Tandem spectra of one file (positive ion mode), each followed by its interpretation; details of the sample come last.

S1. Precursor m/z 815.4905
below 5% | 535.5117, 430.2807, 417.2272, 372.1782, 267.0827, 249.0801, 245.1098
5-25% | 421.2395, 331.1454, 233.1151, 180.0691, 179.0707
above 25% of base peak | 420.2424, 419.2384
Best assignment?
Ion formula probably C44H72NaO12+. Retention 333 s.

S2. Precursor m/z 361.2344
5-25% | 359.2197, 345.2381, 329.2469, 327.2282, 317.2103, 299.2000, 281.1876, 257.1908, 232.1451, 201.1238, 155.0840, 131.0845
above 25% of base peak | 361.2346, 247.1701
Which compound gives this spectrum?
Ion formula probably C22H33O4+. Another ion of the same compound would help confirm this. Retention 385 s.

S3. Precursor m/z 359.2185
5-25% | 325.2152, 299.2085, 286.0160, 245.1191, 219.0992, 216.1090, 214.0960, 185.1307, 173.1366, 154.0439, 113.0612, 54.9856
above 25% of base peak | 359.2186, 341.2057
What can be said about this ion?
Losses from the precursor: H2O to 341.2057. The ion is C20H32NaO4+. This scan alone may not settle the call. Retention 397 s.

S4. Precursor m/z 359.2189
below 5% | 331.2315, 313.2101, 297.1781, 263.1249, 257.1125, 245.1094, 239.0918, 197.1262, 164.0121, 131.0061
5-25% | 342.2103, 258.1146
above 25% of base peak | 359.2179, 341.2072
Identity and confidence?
Losses from the precursor: H2O to 341.2072. C20H32NaO4+; most likely C20H32O4 as [M+Na]+. No structure assigned. Retention 399 s.

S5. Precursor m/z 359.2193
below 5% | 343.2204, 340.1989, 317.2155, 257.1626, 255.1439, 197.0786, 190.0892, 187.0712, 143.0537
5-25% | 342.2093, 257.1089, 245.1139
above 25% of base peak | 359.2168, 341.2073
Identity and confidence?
Losses from the precursor: H2O to 341.2073. C20H32NaO4+; most likely C20H32O4 as [M+Na]+. No structure assigned. Retention 401 s.

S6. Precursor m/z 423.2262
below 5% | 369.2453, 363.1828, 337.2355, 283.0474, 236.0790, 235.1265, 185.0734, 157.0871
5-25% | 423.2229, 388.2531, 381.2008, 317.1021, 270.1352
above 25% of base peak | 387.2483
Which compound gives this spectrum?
Losses from the precursor: HCl to 387.2483. [M+Na]+ of C22H37ClO4; best candidate, uncertain: nocloprost, CCCCC(C)(C)C(O)C=CC1C(O)CC(Cl)C1CC=CCCCC(=O)O. This scan alone may not settle the call. Retention 401 s.
Structure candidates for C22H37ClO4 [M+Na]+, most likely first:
- nocloprost, CCCCC(C)(C)C(O)C=CC1C(O)CC(Cl)C1CC=CCCCC(=O)O: 65%
- not listed: 35%

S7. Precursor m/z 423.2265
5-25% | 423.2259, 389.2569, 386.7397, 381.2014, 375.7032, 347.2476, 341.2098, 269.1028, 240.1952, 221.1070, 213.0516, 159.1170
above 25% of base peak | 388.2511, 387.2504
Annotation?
Losses from the precursor: HCl to 387.2504. [M+Na]+ of C22H37ClO4, probably nocloprost, CCCCC(C)(C)C(O)C=CC1C(O)CC(Cl)C1CC=CCCCC(=O)O. Retention 402 s.
Structure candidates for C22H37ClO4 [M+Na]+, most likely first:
- nocloprost, CCCCC(C)(C)C(O)C=CC1C(O)CC(Cl)C1CC=CCCCC(=O)O: 71%
- not listed: 29%

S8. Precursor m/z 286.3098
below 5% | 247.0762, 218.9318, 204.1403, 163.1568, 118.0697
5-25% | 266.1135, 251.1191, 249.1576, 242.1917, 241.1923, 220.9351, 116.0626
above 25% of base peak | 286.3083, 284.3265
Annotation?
Ion formula probably C18H40NO+. This scan alone may not settle the call. Retention 441 s.

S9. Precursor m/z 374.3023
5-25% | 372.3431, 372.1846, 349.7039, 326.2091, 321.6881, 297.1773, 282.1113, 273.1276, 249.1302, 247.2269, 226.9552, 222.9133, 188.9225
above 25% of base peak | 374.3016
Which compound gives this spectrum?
Ion formula probably C22H41NNaO2+. Another ion of the same compound would help confirm this. Retention 472 s.

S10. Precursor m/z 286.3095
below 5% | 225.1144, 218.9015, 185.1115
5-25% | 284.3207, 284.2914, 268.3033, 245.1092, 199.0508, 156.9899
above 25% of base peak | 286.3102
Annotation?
The ion is C18H40NO+. This scan alone may not settle the call. Retention 523 s.

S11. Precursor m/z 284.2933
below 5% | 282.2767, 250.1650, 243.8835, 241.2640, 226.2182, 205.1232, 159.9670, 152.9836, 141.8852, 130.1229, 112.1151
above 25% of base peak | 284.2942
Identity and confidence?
Ion formula probably C18H38NO+. Retention 550 s.

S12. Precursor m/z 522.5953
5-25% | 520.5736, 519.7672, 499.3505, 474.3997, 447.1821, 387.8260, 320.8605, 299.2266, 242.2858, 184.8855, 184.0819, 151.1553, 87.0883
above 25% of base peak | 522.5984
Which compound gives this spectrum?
Ion formula probably C36H76N+. This scan alone may not settle the call. Retention 589 s.

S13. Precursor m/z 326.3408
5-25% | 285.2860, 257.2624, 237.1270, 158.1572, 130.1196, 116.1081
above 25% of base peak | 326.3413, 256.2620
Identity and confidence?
[M+H]+ of C21H43NO; a weak lead is amylamine-C16:0, CCCCCCCCCCCCCCCC(=O)NCCCCC or something close to it. This scan alone may not settle the call. Retention 593 s.
Structure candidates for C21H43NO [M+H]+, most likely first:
- amylamine-C16:0, CCCCCCCCCCCCCCCC(=O)NCCCCC: 13%
- N-dodecylnonanamide, CCCCCCCCCCCCNC(=O)CCCCCCCC: 8%
- N-(3-methylbutyl)hexadecanamide, CCCCCCCCCCCCCCCC(=O)NCCC(C)C: 7%
- not listed: 72%

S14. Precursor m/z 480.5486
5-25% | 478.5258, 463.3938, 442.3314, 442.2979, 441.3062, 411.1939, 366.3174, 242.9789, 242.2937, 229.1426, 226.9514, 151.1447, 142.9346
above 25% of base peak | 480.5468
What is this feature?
Ion formula probably C33H70N+. This scan alone may not settle the call. Retention 610 s.

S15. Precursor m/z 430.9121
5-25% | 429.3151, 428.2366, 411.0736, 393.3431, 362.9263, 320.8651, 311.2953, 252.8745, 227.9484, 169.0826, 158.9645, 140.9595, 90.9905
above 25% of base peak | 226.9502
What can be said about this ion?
Reads as inorganic or metal-containing ion. Retention 637 s.

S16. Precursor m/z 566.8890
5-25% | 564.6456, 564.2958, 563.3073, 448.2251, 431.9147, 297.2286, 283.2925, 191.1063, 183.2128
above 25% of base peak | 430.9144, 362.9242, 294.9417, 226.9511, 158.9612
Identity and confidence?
Reads as inorganic or metal-containing ion. This scan alone may not settle the call. Retention 641 s.

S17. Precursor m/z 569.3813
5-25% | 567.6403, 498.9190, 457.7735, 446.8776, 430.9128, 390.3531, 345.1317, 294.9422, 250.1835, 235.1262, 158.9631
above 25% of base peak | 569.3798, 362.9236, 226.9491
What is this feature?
Ion formula probably C33H54NaO6+. Another ion of the same compound would help confirm this. Much of the strong signal is not assigned to this ion. Retention 644 s.

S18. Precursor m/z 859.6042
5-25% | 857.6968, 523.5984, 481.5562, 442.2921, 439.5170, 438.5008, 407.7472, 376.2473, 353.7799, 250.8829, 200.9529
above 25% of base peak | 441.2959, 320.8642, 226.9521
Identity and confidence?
The ion is C52H84NaO8+. This scan alone may not settle the call. Retention 653 s.

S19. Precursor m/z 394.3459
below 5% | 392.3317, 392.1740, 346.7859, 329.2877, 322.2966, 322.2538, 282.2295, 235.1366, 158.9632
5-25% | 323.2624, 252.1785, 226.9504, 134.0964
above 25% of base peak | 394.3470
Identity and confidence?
Ion formula probably C28H44N+. Retention 670 s.

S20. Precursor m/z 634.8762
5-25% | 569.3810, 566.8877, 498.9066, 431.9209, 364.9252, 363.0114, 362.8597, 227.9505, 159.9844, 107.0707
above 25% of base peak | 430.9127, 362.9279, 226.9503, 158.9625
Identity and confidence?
Reads as inorganic or metal-containing ion. Retention 672 s.

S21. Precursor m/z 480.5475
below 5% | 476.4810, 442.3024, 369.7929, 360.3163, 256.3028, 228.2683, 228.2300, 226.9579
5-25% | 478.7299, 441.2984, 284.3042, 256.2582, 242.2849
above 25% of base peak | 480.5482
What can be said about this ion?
Ion formula probably C33H70N+. This scan alone may not settle the call. Retention 675 s.

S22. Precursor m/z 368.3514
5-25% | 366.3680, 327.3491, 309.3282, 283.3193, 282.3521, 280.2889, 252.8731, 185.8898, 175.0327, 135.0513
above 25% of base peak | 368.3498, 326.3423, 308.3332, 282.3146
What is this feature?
Losses from the precursor: C2H2O to 326.3423. Ion formula probably C23H46NO2+. Retention 685 s.

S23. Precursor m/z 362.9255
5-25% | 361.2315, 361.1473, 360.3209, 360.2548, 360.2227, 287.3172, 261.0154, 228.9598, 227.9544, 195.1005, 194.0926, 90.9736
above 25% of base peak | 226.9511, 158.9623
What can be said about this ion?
Reads as inorganic or metal-containing ion. Retention 689 s.

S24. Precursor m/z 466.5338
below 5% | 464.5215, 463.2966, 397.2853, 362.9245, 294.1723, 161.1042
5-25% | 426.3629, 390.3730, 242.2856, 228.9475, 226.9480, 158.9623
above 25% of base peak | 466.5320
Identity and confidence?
Ion formula probably C32H68N+. Possibly formed in the source. Retention 690 s.

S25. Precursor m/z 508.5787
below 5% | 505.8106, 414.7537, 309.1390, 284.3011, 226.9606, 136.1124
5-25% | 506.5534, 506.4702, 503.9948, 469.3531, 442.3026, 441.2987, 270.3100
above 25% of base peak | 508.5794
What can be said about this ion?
Ion formula probably C35H74N+. This scan alone may not settle the call. Retention 695 s.

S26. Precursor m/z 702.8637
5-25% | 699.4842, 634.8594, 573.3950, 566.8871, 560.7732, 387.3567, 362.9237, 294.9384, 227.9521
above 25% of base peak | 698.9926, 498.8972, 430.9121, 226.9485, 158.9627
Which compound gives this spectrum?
Reads as salt cluster ion (C10H6O16F6Na9+). Retention 696 s.

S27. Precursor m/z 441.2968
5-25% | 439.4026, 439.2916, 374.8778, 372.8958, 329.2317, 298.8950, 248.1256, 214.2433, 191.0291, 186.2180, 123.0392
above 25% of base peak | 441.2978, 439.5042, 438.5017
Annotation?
Ion formula probably C26H42NaO4+. Much of the strong signal is not assigned to this ion. Retention 700 s.

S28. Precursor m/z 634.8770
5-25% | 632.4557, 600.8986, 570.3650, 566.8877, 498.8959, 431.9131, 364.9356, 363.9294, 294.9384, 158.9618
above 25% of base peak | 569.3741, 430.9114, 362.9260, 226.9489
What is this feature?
Reads as inorganic or metal-containing ion. Retention 704 s.

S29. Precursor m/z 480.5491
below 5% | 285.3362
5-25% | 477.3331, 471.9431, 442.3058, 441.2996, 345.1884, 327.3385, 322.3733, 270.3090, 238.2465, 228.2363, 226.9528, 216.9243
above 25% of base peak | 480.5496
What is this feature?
Ion formula probably C33H70N+. This scan alone may not settle the call. Retention 706 s.

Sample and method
Organism: Cyanobacteria
Instrument: maXis
Preparation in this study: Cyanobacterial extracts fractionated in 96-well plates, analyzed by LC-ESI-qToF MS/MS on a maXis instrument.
Method: LC-ESI-qToF MS/MS, maXis
Title: Cyanobacteria
Repository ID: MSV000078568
